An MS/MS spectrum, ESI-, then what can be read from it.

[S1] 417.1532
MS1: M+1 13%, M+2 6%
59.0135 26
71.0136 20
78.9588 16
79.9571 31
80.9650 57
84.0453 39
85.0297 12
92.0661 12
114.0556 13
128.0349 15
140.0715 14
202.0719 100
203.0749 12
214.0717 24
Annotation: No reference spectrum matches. No formula scored well. Small ions: 140.0715 C7H10NO2-, 128.0349 C5H6NO3-, 114.0556 C5H8NO2-, 85.0297 C4H5O2-, 84.0453 C4H6NO-, 71.0136 C3H3O2-, 59.0135 C2H3O2-. Eluted at 626 s. Collision energy 77.

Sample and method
Organism listed for the study: Mus musculus
Mass spectrometer: Thermo Q Exactive Orbitrap
Study design: Germ-free NOD mice were colonized with stool microbiota from human trial participants who did or did not respond to short-chain fatty acid biotherapy. Stool metabolomes of the pups were compared between mice receiving responder and non-responder microbiota.
Preparation in this study: Stool homogenized in 50% acetonitrile, extracted with cold methanol containing labelled internal standards; 10 uL injected on HILIC (ZIC-pHILIC) LC-MS, Q Exactive Orbitrap, full scan with polarity switching, 85-1275 m/z; IDEOM processing.
Run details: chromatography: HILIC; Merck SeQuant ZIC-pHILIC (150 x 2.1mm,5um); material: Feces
Dataset: Human to mouse microbiota transfer model demonstrates disease-modifying effects of the short-chain fatty acid biotherapy modified microbiota
